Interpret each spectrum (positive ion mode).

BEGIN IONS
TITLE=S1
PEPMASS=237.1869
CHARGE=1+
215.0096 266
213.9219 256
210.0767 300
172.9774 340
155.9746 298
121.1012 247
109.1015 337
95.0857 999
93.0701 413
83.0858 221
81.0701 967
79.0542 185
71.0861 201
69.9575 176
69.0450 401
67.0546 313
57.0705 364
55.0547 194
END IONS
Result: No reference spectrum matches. No formula scored well. Fragments with one fitting formula: 95.0857 C7H11+, 93.0701 C7H9+, 81.0701 C6H9+. It comes off at 270 s.

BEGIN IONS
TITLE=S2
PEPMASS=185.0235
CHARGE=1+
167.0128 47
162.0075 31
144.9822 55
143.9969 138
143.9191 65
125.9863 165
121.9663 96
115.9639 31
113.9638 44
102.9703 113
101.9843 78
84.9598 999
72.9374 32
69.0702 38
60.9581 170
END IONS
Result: Reads as inorganic or metal-containing ion. It comes off at 271 s.

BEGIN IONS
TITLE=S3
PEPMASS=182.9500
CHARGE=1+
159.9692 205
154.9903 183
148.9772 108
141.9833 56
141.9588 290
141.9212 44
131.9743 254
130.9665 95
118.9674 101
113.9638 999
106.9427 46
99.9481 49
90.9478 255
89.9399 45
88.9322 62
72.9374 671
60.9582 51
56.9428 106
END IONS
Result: Reads as inorganic or metal-containing ion. It comes off at 274 s.

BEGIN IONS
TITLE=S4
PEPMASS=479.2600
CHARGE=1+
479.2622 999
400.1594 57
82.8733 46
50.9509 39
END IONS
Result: Ion formula probably C24H40NaO8+. This scan alone may not settle the call. It comes off at 279 s.

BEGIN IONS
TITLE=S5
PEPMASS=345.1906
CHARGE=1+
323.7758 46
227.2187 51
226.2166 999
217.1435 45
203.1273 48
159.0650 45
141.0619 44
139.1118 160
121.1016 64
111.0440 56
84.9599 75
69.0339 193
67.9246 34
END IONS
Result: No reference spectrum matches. No formula scored well. Fragments with one fitting formula: 139.1118 C9H15O+, 121.1016 C9H13+, 69.0339 C4H5O+. It comes off at 288 s.

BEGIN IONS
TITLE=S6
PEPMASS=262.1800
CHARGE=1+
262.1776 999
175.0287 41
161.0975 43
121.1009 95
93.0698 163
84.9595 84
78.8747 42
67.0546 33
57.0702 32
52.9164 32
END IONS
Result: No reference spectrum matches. No formula scored well. Fragments with one fitting formula: 121.1009 C9H13+, 93.0698 C7H9+, 67.0546 C5H7+. It comes off at 290 s.

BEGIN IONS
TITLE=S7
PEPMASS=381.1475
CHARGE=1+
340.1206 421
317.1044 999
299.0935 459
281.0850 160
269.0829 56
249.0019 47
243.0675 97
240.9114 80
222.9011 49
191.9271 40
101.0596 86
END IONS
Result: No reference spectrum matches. Formula candidates: C20H22N4O2P+ 0.12. Fragments with one fitting formula: 101.0596 C5H9O2+. It comes off at 295 s.

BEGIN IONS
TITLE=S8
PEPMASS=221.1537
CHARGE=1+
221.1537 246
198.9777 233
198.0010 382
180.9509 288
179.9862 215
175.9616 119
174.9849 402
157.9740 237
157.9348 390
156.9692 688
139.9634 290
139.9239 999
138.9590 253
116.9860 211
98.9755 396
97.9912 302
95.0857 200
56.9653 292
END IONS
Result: Composition C14H21O2+; not identified further. This scan alone may not settle the call. Much of the strong signal is not assigned to this ion. It comes off at 298 s.

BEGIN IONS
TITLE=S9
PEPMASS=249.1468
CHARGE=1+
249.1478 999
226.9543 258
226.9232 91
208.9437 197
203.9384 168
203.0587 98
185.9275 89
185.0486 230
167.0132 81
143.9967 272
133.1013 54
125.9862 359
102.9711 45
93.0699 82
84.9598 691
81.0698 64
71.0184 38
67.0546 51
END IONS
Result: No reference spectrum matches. No formula scored well. Fragments with one fitting formula: 133.1013 C10H13+, 93.0699 C7H9+, 81.0698 C6H9+. It comes off at 301 s.

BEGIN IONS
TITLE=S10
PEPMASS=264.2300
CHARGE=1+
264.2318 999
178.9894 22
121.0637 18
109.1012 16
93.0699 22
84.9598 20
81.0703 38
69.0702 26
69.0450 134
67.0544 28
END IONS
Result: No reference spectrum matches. No formula scored well. Fragments with one fitting formula: 69.0702 C5H9+. It comes off at 303 s.

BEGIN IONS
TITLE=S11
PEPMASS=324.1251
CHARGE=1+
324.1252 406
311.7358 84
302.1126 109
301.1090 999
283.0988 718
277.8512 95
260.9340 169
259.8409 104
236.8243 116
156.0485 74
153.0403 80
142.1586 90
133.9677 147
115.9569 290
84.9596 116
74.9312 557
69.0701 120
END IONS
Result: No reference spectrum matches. No formula scored well. Fragments with one fitting formula: 69.0701 C5H9+. It comes off at 308 s.

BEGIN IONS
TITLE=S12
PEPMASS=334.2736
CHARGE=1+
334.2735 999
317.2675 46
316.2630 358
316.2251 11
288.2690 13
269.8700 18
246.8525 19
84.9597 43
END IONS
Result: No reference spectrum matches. Formula candidates: C21H36NO2+ 0.94. If right, neutral C21H35NO2, [M+H]+. Neutral losses: H2O to 316.2630. It comes off at 311 s.

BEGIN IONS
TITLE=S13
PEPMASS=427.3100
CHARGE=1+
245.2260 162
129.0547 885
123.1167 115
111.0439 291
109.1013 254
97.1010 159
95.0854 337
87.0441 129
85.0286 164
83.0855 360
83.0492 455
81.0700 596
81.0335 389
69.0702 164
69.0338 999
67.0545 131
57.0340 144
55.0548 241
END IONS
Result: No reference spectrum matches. No formula scored well. Fragments with one fitting formula: 129.0547 C6H9O3+, 81.0700 C6H9+, 69.0338 C4H5O+. It comes off at 315 s.

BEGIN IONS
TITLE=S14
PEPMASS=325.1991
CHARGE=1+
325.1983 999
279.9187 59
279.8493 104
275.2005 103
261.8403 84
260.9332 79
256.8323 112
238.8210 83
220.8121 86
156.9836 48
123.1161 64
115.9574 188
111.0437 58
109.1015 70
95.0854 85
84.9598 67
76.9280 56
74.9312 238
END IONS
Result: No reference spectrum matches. No formula scored well. Fragments with one fitting formula: 109.1015 C8H13+, 95.0854 C7H11+. It comes off at 315 s.

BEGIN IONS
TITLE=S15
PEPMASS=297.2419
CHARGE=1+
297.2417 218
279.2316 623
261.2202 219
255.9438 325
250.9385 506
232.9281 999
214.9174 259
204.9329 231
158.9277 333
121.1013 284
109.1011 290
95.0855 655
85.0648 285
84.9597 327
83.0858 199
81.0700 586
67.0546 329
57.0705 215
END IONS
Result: Composition C18H33O3+; not identified further. It comes off at 330 s.

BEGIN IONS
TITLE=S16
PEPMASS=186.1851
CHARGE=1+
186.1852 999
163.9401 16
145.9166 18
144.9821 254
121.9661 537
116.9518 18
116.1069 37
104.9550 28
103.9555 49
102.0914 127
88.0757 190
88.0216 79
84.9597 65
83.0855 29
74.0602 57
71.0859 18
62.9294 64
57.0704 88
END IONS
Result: Assigned ions: 116.1069 C6H14NO+, 102.0914 C5H12NO+, 88.0757 C4H10NO+, 83.0855 C6H11+, 74.0602 C3H8NO+, 57.0704 C4H9+. Composition C11H24NO+; not identified further. It comes off at 333 s.

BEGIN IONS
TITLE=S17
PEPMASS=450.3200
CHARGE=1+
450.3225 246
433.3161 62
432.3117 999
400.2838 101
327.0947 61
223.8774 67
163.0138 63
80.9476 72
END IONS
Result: Ion formula probably C26H44NO5+. This scan alone may not settle the call. It comes off at 340 s.

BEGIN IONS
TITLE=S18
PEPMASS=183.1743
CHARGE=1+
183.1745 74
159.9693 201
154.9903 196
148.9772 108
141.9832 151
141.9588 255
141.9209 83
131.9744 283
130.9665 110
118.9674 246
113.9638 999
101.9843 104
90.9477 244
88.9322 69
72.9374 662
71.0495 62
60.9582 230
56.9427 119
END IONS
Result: Ion formula probably C12H23O+. The call may need more than this one scan. Much of the strong signal is not assigned to this ion. It comes off at 345 s.

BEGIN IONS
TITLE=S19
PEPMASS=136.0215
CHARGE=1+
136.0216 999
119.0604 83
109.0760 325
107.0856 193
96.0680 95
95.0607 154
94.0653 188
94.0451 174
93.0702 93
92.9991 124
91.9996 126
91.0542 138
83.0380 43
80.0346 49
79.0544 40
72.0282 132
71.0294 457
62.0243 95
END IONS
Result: Ion formula probably C7H6NS+. The call may need more than this one scan. It comes off at 347 s.

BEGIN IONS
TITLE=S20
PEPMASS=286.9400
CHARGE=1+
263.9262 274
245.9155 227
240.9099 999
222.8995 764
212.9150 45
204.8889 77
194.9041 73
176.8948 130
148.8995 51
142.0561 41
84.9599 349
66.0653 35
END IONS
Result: Reads as inorganic or metal-containing ion. It comes off at 350 s.

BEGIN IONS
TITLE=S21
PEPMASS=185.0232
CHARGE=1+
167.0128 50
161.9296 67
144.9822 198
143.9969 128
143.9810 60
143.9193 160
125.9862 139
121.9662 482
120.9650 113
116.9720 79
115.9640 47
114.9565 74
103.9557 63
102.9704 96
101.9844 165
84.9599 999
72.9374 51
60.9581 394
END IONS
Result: Reads as inorganic or metal-containing ion. It comes off at 351 s.

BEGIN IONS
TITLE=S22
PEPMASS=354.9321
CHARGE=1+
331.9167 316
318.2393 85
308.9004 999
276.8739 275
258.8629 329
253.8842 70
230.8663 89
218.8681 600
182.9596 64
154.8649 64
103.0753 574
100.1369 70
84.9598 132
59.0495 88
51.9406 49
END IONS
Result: Reads as inorganic or metal-containing ion. It comes off at 354 s.

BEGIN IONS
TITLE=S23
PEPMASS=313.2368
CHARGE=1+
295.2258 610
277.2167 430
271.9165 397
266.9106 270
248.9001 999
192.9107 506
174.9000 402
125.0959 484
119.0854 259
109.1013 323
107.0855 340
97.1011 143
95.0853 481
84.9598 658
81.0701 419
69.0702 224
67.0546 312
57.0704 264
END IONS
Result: Main product ions: 295.2258 C18H31O3+, 125.0959 C8H13O+, 95.0853 C7H11+. Composition C18H33O4+; not identified further. It comes off at 359 s.

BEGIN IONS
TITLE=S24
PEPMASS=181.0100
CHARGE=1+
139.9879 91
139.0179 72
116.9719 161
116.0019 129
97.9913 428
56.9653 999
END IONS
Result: Reads as inorganic or metal-containing ion. It comes off at 361 s.

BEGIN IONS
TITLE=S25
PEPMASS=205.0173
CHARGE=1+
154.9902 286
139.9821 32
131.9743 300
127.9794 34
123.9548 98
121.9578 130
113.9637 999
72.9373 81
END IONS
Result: Reads as inorganic or metal-containing ion. It comes off at 370 s.

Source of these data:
Mass spectrometer: Q Exactive
Study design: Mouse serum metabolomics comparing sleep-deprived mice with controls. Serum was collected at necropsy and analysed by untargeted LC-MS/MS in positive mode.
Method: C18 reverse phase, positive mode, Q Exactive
Run type: blank
Project: ONR Primary - plasma
MassIVE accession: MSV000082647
